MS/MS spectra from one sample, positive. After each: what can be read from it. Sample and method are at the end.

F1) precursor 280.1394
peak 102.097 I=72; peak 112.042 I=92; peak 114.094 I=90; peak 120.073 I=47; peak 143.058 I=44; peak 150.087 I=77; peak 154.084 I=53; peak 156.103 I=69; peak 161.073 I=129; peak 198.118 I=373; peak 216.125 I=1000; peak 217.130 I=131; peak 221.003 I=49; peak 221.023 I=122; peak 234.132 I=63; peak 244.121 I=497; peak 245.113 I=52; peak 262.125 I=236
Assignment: Tentative composition C11H22NO7+. A better scan would help confirm this. tR 0.3 min.

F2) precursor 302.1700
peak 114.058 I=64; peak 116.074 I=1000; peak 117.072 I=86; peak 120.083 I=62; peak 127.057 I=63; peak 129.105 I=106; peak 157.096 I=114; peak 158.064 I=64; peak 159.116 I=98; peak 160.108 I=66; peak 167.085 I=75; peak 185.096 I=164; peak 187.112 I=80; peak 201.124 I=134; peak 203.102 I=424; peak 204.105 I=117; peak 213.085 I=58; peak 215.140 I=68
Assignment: Likely formula C13H23N3O5 ([M+H]+, ion C13H24N3O5+). Some main peaks are unassigned, so the spectrum may be mixed. tR 0.5 min.

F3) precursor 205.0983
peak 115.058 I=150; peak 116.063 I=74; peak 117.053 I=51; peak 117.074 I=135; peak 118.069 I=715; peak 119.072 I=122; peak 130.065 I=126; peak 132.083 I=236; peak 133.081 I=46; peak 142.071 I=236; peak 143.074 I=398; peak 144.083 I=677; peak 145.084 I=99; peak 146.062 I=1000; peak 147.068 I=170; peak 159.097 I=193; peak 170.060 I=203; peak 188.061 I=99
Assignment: Tentative composition C11H13N2O2+. A better scan would help confirm this. Some main peaks are unassigned, so the spectrum may be mixed. tR 0.7 min.

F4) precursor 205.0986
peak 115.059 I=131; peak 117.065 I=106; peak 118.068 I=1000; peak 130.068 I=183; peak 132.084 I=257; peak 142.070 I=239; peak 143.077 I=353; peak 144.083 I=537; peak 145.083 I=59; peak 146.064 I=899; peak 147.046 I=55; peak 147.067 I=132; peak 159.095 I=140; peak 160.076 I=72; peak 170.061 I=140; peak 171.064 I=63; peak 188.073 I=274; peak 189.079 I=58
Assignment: Tentative composition C11H13N2O2+. A better scan would help confirm this. Some main peaks are unassigned, so the spectrum may be mixed. tR 0.7 min.

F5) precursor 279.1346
peak 105.073 I=37; peak 107.057 I=63; peak 116.076 I=266; peak 119.050 I=121 (C8H7O+); peak 129.107 I=43; peak 136.077 I=1000 (C8H10NO+); peak 137.084 I=121; peak 168.093 I=37; peak 175.118 I=46; peak 176.098 I=39; peak 182.014 I=37; peak 188.992 I=39; peak 191.089 I=69; peak 198.105 I=57; peak 216.124 I=134; peak 217.090 I=43; peak 233.142 I=39; peak 244.127 I=71
Assignment: Likely formula C14H18N2O4 ([M+H]+, ion C14H19N2O4+). tR 0.8 min.

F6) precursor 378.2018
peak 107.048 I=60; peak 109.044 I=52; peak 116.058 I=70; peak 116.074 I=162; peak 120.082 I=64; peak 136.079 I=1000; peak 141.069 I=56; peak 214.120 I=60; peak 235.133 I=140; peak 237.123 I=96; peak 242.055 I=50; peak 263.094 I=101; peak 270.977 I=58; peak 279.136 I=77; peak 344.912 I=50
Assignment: Tentative composition C19H28N3O5+. This spectrum alone may not be enough to confirm it. Some main peaks are unassigned, so the spectrum may be mixed. tR 1.1 min.

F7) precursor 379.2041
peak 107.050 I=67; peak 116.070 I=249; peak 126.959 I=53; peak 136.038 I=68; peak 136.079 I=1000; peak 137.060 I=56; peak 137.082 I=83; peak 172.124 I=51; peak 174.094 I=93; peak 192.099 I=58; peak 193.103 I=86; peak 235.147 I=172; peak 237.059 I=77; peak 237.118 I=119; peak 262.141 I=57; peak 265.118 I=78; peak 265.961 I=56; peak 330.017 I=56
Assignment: By mass alone: 116.070 C5H10NO2+. Formula candidates: C20H31N2O3S+ (71% of fragment height). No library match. tR 1.1 min.

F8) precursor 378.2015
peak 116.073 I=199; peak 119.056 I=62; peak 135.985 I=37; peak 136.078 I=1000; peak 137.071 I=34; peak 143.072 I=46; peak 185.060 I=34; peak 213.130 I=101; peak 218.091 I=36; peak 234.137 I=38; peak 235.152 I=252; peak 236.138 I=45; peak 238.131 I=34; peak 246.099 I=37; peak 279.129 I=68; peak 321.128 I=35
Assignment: Ion formula C19H28N3O5+; adduct and structure open. Some main peaks are unassigned, so the spectrum may be mixed. tR 1.3 min.

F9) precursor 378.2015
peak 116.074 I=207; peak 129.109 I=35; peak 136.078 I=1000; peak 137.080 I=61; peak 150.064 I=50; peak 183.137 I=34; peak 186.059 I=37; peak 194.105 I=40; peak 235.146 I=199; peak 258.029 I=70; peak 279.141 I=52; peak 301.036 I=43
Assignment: Tentative composition C19H28N3O5+. This spectrum alone may not be enough to confirm it. Some main peaks are unassigned, so the spectrum may be mixed. tR 1.3 min.

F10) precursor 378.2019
peak 116.074 I=197; peak 117.078 I=26; peak 119.052 I=30; peak 136.077 I=1000 (C8H10NO+); peak 137.083 I=96; peak 235.145 I=132 (C13H19N2O2+); peak 279.139 I=29
Assignment: [M+H]+ of C19H27N3O5; probably Tyr-Val-Pro, CC(C)C(NC(=O)C(N)Cc1ccc(O)cc1)C(=O)N1CCCC1C(=O)O or a near isomer. Class: Carboxylic acids and derivatives. tR 1.9 min.
Chance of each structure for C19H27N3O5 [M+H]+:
Tyr-Val-Pro, CC(C)C(NC(=O)C(N)Cc1ccc(O)cc1)C(=O)N1CCCC1C(=O)O (0.79)
something else (0.21)

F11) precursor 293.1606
peak 103.057 I=91; peak 107.053 I=90; peak 116.071 I=43 (C5H10NO2+); peak 120.084 I=97; peak 128.087 I=109; peak 131.055 I=56; peak 132.080 I=58 (C9H10N+); peak 146.060 I=124 (C9H8NO+); peak 146.095 I=180; peak 149.062 I=96; peak 153.128 I=40; peak 170.093 I=72 (C7H12N3O2+); peak 188.109 I=1000 (C12H14NO+); peak 189.109 I=109; peak 234.115 I=523 (C13H16NO3+); peak 235.074 I=56; peak 235.108 I=51 (C12H15N2O3+); peak 293.160 I=68 (C14H21N4O3+ (precursor))
Assignment: Likely formula C14H20N4O3 ([M+H]+, ion C14H21N4O3+). Class: Carboxylic acids and derivatives. tR 2.4 min.
Chance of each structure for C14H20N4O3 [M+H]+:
N=C(N)NCCCC(=O)NC(Cc1ccccc1)C(=O)O (in silico) (0.16)
something else (0.84)

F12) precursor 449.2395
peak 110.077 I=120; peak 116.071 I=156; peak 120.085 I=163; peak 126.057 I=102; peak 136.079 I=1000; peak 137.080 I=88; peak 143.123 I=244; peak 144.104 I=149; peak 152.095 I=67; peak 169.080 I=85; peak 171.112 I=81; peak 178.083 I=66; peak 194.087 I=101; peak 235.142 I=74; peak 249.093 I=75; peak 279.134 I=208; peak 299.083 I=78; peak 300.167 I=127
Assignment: By mass alone: 144.104 C7H14NO2+, 116.071 C5H10NO2+. No confident formula. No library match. tR 2.5 min.

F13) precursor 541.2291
peak 116.072 I=107 (C5H10NO2+); peak 120.085 I=658; peak 136.076 I=315 (C8H10NO+); peak 146.058 I=50; peak 170.129 I=56 (C8H16N3O+); peak 212.100 I=51; peak 215.136 I=54; peak 229.160 I=52 (C16H21O+); peak 233.099 I=93 (C17H13O+); peak 234.130 I=68 (C17H16N+); peak 235.057 I=51 (C7H11N2O7+); peak 235.107 I=159 (C12H15N2O3+); peak 251.103 I=1000 (C12H15N2O4+); peak 252.110 I=127 (C9H18NO7+); peak 262.058 I=47 (C9H12NO8+); peak 263.137 I=172; peak 279.092 I=196; peak 279.142 I=55
Assignment: Tentative composition C27H33N4O8+. tR 3.2 min.
Chance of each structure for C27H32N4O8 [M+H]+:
NC(CC(=O)O)C(=O)NC(Cc1ccc(O)cc1)C(=O)NC(Cc1ccccc1)C(=O)N1CCCC1C(=O)O (in silico) (0.10)
something else (0.90)

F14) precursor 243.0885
peak 130.096 I=58; peak 131.075 I=44; peak 143.053 I=39; peak 145.082 I=214; peak 170.075 I=239; peak 172.089 I=1000 (C10H10N3+); peak 173.086 I=94; peak 184.068 I=46; peak 188.057 I=39; peak 188.097 I=42; peak 198.067 I=379 (C11H8N3O+); peak 198.188 I=57; peak 200.080 I=133; peak 216.076 I=964 (C11H10N3O2+); peak 217.081 I=158; peak 218.089 I=62; peak 230.102 I=38; peak 243.092 I=490
Assignment: Likely lumichrome, Cc1cc2nc3[nH]c(=O)[nH]c(=O)c3nc2cc1C (C12H10N4O2, [M+H]+). Class: Pteridines and derivatives. A better scan would help confirm this. tR 3.4 min.
Chance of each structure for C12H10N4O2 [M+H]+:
lumichrome, Cc1cc2nc3[nH]c(=O)[nH]c(=O)c3nc2cc1C (0.83)
something else (0.17)

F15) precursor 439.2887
peak 112.121 I=33; peak 116.071 I=78 (C5H10NO2+); peak 175.118 I=34; peak 183.151 I=1000 (C10H19N2O+); peak 184.078 I=93 (C12H10NO+); peak 184.152 I=100; peak 185.168 I=46; peak 199.183 I=36; peak 211.144 I=498 (C11H19N2O2+); peak 212.137 I=36; peak 213.159 I=68 (C11H21N2O2+); peak 215.140 I=67 (C10H19N2O3+); peak 229.156 I=234 (C11H21N2O3+); peak 243.090 I=39; peak 286.115 I=33; peak 296.100 I=41; peak 324.223 I=51; peak 381.121 I=37
Assignment: Tentative composition C22H39N4O5+. A better scan would help confirm this. tR 3.4 min.
Chance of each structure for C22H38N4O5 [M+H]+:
CCC(C)C(N)C(=O)NC(CC(C)C)C(=O)N1CCCC1C(=O)N1CCCC1C(=O)O (0.07)
CCC(C)C(NC(=O)C(N)CC(C)C)C(=O)N1CCCC1C(=O)N1CCCC1C(=O)O (in silico) (0.03)
something else (0.90)

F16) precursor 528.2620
peak 126.025 I=205; peak 126.095 I=30; peak 154.087 I=202 (C8H12NO2+); peak 208.065 I=445 (C7H14NO4S+); peak 209.069 I=46; peak 218.049 I=222 (C8H12NO4S+); peak 236.059 I=1000 (C8H14NO5S+); peak 237.064 I=78; peak 238.059 I=36; peak 239.179 I=37; peak 243.131 I=46; peak 269.155 I=40; peak 321.224 I=34; peak 333.224 I=55; peak 351.230 I=121 (C24H31O2+); peak 369.238 I=36; peak 458.238 I=42; peak 476.246 I=34
Assignment: Likely formula C26H41NO8S ([M+H]+, ion C26H42NO8S+). Class: Steroids and steroid derivatives. A better scan would help confirm this. tR 3.8 min.
Chance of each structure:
CC(CCC(=O)NCCS(=O)(=O)O)C1CCC2C3C(O)CC4CC(O)CCC4(C)C3C(=O)C(=O)C12C as [M+H]+ (in silico) (0.10)
CC(CCC(=O)OCCS(=O)(=O)O)C1CCC2C3C(=O)CC4CC(=O)CCC4(C)C3CC(=O)C12C as [M+NH4]+ (0.04)
something else (0.86)

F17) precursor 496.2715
peak 126.024 I=623; peak 157.103 I=161 (C12H13+); peak 159.118 I=146 (C12H15+); peak 183.117 I=160 (C14H15+); peak 199.149 I=159 (C15H19+); peak 208.065 I=602 (C7H14NO4S+); peak 209.134 I=236 (C16H17+); peak 211.149 I=328 (C16H19+); peak 227.143 I=302 (C16H19O+); peak 235.147 I=234 (C18H19+); peak 253.158 I=318 (C18H21O+); peak 317.226 I=474 (C24H29+); peak 335.235 I=1000; peak 336.240 I=303; peak 353.249 I=195; peak 460.249 I=565; peak 461.252 I=162; peak 478.256 I=196
Assignment: Ion formula C26H42NO6S+; adduct and structure open. Class: Steroids and steroid derivatives. tR 4.0 min.

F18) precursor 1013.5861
peak 208.065 I=156 (C7H14NO4S+); peak 337.252 I=220; peak 338.256 I=73; peak 462.267 I=1000; peak 463.267 I=288; peak 464.265 I=75; peak 480.279 I=164; peak 481.280 I=56; peak 498.289 I=229; peak 499.290 I=58; peak 516.296 I=302; peak 517.302 I=78; peak 518.292 I=28
Assignment: Tentative composition C52H89N2O13S2+. Another ion of the same compound would help confirm this. tR 4.2 min.

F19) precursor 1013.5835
peak 208.066 I=155 (C7H14NO4S+); peak 209.069 I=20; peak 337.253 I=221; peak 338.254 I=37; peak 462.160 I=33; peak 462.267 I=1000; peak 463.269 I=316; peak 464.266 I=89; peak 480.276 I=174; peak 481.281 I=45; peak 498.287 I=229; peak 499.294 I=58; peak 516.296 I=245; peak 517.299 I=66; peak 518.299 I=29
Assignment: Tentative composition C52H89N2O13S2+. Another ion of the same compound would help confirm this. tR 4.2 min.

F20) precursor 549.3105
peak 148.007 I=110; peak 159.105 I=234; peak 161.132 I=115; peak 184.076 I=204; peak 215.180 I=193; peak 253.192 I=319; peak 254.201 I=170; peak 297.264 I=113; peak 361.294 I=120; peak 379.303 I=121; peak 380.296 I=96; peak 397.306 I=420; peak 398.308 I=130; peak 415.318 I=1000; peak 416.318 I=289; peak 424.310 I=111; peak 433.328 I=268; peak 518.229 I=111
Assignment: Tentative composition C27H49O9S+. Some main peaks are unassigned, so the spectrum may be mixed. tR 4.4 min.

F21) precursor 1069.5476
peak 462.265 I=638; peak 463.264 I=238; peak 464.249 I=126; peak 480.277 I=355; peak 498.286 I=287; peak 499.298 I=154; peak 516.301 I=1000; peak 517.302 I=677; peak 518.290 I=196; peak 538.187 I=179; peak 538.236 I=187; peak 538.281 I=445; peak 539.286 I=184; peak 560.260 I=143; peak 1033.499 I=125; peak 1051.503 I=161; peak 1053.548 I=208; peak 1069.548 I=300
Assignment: Tentative composition C52H90KN2O14S2+. Another ion of the same compound would help confirm this. tR 4.4 min.

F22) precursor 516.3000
peak 126.025 I=423; peak 149.137 I=70; peak 175.149 I=81 (C13H19+); peak 189.165 I=81 (C14H21+); peak 201.166 I=220; peak 208.065 I=1000 (C7H14NO4S+); peak 213.167 I=150 (C13H25S+); peak 215.181 I=147 (C16H23+); peak 319.245 I=80; peak 321.255 I=98; peak 337.251 I=315 (C24H33O+); peak 338.258 I=87; peak 339.270 I=204; peak 399.323 I=78; peak 462.267 I=182 (C26H40NO4S+); peak 464.283 I=502; peak 465.285 I=123; peak 502.227 I=206
Assignment: [M+H]+ of C26H45NO7S; probably Taurocholic acid, CC(CCC(=O)NCCS(=O)(=O)O)C1CCC2C3C(O)CC4CC(O)CCC4(C)C3CC(O)C12C or a near isomer. Class: Steroids and steroid derivatives. tR 4.7 min.
Chance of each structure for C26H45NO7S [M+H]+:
Taurocholic acid, CC(CCC(=O)NCCS(=O)(=O)O)C1CCC2C3C(O)CC4CC(O)CCC4(C)C3CC(O)C12C (0.32)
CC(CCC(=O)NCCS(=O)(=O)O)C1CCC2C3(O)CCC4CC(O)CCC4(C)C3CC(O)C12C (0.04)
CC(CCC(=O)NCCS(=O)(=O)O)C1CCC2C3C(O)CC4CC(O)CCC4(C)C3C(O)CC12C (0.03)
CC(CCC(=O)NCCS(=O)(=O)O)C1CCC2C3CC(O)C4CC(O)CCC4(C)C3CC(O)C12C (0.03)
something else (0.58)

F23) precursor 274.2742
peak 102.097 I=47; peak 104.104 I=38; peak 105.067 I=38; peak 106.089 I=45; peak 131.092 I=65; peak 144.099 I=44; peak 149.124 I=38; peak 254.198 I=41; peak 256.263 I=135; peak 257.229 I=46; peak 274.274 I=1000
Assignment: Ion formula C16H36NO2+; adduct and structure open. tR 4.8 min.

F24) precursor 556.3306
peak 159.121 I=196 (C9H19S+); peak 199.149 I=164 (C15H19+); peak 213.167 I=163 (C13H25S+); peak 241.197 I=175; peak 248.096 I=233 (C10H18NO4S+); peak 253.198 I=180 (C16H29S+); peak 255.211 I=193 (C19H27+); peak 267.183 I=171; peak 267.211 I=223 (C20H27+); peak 321.261 I=157 (C21H37S+); peak 377.283 I=597 (C27H37O+); peak 457.329 I=542 (C29H45O4+); peak 458.330 I=240; peak 475.339 I=533 (C29H47O5+); peak 476.343 I=179; peak 502.302 I=1000 (C29H44NO4S+); peak 503.306 I=253; peak 504.317 I=157
Assignment: Tentatively CC(CCC(O)C(C)C(=O)NCCS(=O)(=O)O)C1CCC2C3C(O)CC4CC(O)CCC4(C)C3CC(O)C12C or a related isomer (C29H51NO8S, [M+H-H2O]+). A better scan would help confirm this. tR 4.8 min.

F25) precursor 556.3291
peak 126.026 I=289; peak 199.149 I=165 (C15H19+); peak 213.165 I=396 (C16H21+); peak 227.182 I=162 (C14H27S+); peak 241.195 I=290 (C18H25+); peak 250.111 I=912 (C10H20NO4S+); peak 253.195 I=380 (C19H25+); peak 254.199 I=179; peak 255.211 I=572 (C19H27+); peak 267.212 I=182 (C20H27+); peak 377.282 I=290 (C27H37O+); peak 379.297 I=479; peak 457.328 I=150; peak 475.340 I=218 (C29H47O5+); peak 502.296 I=420; peak 503.301 I=159; peak 504.314 I=1000; peak 505.312 I=186
Assignment: Ion formula C29H50NO7S+; adduct and structure open. tR 4.8 min.

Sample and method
Source given for the study: animalia
Instrument: maXis
Preparation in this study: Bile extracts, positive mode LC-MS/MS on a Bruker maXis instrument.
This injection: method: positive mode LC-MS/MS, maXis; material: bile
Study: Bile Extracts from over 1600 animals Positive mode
